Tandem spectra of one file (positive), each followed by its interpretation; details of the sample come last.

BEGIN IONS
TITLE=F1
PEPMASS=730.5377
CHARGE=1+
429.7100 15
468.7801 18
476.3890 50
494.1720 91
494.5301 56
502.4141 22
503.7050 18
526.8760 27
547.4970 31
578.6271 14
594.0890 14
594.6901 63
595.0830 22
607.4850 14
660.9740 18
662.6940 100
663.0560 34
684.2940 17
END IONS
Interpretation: Best ion formula, uncertain: C40H77NO8P+. Much of the strong signal is not assigned to this ion. Elutes at 522 s.

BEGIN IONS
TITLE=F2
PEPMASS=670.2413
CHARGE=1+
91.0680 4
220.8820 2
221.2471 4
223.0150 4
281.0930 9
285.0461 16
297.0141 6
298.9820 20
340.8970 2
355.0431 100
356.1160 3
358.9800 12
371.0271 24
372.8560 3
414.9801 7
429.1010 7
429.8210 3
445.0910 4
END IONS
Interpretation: Reads as siloxane background ion. This scan alone may not settle the call. Confidence 0.93. Elutes at 528 s.

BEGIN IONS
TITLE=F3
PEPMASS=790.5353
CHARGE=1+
107.0331 3
133.1311 5
147.0280 40 C5H7O5+
453.2240 2
456.8900 2
505.0490 2
585.3901 22 C32H58O7P+
585.7271 20
591.8981 2
607.1830 3
607.5181 100 C36H73NaO3P+
608.4611 4
630.3780 2
636.7501 2
703.3781 5
731.5270 95
732.5390 3
773.3950 2
END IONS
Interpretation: Ion C43H78NNaO8P+, likely [M+Na]+ of C43H78NO8P; structure open. This scan alone may not settle the call. Confidence 0.72. Elutes at 524 s.

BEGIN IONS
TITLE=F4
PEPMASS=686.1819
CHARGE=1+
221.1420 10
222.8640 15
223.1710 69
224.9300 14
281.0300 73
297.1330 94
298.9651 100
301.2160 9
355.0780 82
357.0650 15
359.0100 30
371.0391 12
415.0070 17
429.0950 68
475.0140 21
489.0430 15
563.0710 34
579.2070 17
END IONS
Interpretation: Reads as siloxane background ion. This scan alone may not settle the call. Confidence 0.93. Elutes at 535 s.

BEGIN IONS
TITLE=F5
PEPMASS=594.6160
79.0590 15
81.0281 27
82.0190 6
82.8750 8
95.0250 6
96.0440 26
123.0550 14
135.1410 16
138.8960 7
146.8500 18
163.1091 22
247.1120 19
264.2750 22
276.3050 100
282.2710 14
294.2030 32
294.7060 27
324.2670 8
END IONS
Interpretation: Small ions: 123.0550 C6H7N2O+, 96.0440 C5H6NO+. Elutes at 528 s.

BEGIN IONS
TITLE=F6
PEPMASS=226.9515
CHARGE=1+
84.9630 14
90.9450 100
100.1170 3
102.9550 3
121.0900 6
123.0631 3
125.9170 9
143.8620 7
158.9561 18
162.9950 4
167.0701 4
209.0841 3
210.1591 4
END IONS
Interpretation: Reads as inorganic or metal-containing ion. Confidence 0.65. Elutes at 535 s.

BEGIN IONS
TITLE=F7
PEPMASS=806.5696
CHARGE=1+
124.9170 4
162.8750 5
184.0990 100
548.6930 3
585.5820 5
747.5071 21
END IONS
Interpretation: Best ion formula, uncertain: C46H81NO8P+. Much of the strong signal is not assigned to this ion. Elutes at 515 s.

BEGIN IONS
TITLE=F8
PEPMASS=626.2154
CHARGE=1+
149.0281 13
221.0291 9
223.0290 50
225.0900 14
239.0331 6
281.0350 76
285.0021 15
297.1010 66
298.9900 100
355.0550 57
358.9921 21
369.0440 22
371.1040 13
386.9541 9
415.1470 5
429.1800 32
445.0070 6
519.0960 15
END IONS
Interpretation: Reads as siloxane background ion. This scan alone may not settle the call. Confidence 0.93. Elutes at 565 s.

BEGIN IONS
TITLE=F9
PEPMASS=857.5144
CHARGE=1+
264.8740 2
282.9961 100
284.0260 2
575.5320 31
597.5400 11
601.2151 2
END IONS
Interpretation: Best ion formula, uncertain: C43H79NaO13P+. This scan alone may not settle the call. Elutes at 528 s.

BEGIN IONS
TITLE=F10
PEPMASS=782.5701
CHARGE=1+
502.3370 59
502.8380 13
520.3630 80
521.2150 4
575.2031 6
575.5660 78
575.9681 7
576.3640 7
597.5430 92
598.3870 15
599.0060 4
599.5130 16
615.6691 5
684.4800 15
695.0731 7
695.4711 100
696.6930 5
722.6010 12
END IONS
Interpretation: Best ion formula, uncertain: C44H81NO8P+. This scan alone may not settle the call. Elutes at 559 s.

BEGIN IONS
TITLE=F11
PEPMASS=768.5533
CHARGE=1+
413.7440 3
486.3101 6
490.3420 13
500.3990 19
504.3210 13
508.3240 12
509.4020 3
518.1500 7
520.4791 3
522.3130 12
561.6110 3
564.6161 4
585.4680 16
598.6071 10
599.4900 36 C38H65NO4+•
631.8810 3
700.6490 5
709.5380 100 C41H76NO6P+•
END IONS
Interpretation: Best ion formula, uncertain: C43H79NO8P+. Confidence 0.58. Elutes at 525 s.

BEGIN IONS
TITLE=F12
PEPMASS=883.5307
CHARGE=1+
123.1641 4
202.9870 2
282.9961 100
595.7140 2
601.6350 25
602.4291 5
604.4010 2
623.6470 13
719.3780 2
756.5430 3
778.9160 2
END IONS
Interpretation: Best ion formula, uncertain: C45H81NaO13P+. Another ion of the same compound would help confirm this. Elutes at 541 s.

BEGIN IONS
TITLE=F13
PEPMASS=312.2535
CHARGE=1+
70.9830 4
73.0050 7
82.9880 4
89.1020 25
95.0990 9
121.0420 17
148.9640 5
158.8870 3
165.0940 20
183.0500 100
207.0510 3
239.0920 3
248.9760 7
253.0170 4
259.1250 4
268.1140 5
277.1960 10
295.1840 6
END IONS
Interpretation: Best ion formula, uncertain: C18H34NO3+. This scan alone may not settle the call. Much of the strong signal is not assigned to this ion. Elutes at 542 s.

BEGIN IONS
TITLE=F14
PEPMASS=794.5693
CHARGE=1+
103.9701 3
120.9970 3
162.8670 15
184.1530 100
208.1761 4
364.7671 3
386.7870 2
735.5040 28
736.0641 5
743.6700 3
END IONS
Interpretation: Best ion formula, uncertain: C45H81NO8P+. Much of the strong signal is not assigned to this ion. Elutes at 536 s.

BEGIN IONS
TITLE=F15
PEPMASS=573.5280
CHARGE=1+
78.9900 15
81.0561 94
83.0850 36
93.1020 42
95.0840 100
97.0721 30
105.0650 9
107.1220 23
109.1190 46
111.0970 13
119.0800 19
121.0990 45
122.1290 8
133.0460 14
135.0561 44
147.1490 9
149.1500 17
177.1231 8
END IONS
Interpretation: Small ions: 147.1490 C7H19N2O+, 83.0850 C6H11+. Elutes at 557 s.

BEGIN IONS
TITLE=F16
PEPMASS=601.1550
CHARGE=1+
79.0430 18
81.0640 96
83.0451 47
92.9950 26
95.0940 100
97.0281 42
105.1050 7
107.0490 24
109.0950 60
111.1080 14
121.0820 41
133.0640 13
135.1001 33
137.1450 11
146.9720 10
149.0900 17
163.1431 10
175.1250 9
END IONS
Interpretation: Small ions: 107.0490 C7H7O+, 97.0281 C5H5O2+. Elutes at 567 s.

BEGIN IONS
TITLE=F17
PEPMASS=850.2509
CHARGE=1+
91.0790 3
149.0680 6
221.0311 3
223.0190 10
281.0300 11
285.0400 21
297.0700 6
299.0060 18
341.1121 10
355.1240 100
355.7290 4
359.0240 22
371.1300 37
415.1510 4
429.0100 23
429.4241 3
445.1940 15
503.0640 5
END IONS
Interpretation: Reads as siloxane background ion. This scan alone may not settle the call. Confidence 0.93. Elutes at 564 s.

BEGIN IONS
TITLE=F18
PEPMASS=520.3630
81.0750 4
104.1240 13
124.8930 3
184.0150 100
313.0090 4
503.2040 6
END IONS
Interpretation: Tentative formulas, best first: C30H50NO6+ (score 0.10, explains 46%). Elutes at 559 s.

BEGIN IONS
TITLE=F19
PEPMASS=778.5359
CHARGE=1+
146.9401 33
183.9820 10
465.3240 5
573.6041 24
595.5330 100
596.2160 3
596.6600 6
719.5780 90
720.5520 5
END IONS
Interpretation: Best ion formula, uncertain: C44H77NO8P+. This scan alone may not settle the call. Elutes at 543 s.

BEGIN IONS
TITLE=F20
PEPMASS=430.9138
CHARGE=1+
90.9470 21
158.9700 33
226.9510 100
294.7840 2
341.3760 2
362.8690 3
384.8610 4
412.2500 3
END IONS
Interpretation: Reads as inorganic or metal-containing ion. Confidence 0.65. Elutes at 518 s.

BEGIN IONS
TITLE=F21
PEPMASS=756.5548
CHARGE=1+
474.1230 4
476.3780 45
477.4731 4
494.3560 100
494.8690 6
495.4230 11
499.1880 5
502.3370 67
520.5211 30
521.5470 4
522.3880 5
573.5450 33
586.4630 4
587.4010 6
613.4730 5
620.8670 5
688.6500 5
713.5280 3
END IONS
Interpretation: Best ion formula, uncertain: C42H79NO8P+. This scan alone may not settle the call. Elutes at 547 s.

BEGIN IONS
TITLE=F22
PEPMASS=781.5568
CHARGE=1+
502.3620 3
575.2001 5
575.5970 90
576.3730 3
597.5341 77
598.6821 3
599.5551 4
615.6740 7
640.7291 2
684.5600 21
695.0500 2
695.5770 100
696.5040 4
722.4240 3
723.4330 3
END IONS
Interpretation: Best ion formula, uncertain: C44H79NO8P+. What was isolated is the M+1 isotope of that ion. Elutes at 547 s.

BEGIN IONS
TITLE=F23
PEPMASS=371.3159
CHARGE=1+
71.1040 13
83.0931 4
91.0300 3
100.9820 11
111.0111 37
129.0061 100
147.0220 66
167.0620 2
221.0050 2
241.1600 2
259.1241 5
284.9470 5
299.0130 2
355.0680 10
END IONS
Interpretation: Best ion formula, uncertain: C22H43O4+. Another ion of the same compound would help confirm this. Much of the strong signal is not assigned to this ion. Elutes at 540 s.

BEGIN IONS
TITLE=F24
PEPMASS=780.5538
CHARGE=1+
323.1530 10
325.1570 3
437.2440 23 C24H38O5P+
439.2440 55 C20H40O8P+
459.2620 6
461.3050 13 C27H44NO3P+•
480.2180 2
482.4990 5
502.2890 35
503.2600 2
504.3451 100 C26H51NO6P+
505.0750 3
505.4290 2
521.4210 2
637.4800 2
722.5190 13
739.5060 55
END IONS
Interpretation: Best ion formula, uncertain: C44H79NO8P+. Class: Glycerophospholipids. Confidence 0.63. Elutes at 512 s.

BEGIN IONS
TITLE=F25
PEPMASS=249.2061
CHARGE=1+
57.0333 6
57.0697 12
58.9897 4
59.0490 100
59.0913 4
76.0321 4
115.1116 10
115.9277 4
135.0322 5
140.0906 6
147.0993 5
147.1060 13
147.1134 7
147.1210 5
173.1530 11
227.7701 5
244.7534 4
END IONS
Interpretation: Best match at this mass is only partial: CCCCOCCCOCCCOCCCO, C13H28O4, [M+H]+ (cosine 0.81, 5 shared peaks). Tentative formulas, best first: C13H29O4+ (score 0.48, explains 45%). Small ions: 173.1530 C10H21O2+, 115.1116 C7H15O+, 59.0490 C3H7O+, 57.0697 C4H9+. Elutes at 553 s.

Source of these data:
Species: Komagataella phaffii
MS platform: Orbitrap ID-X
This injection: material: yeast cells; method: reverse phase, positive mode, MSn (MS3) on Orbitrap ID-X
Dataset: Komagataella phaffii lipids RP IDX
Tags: yeast, RP, lipids
MassIVE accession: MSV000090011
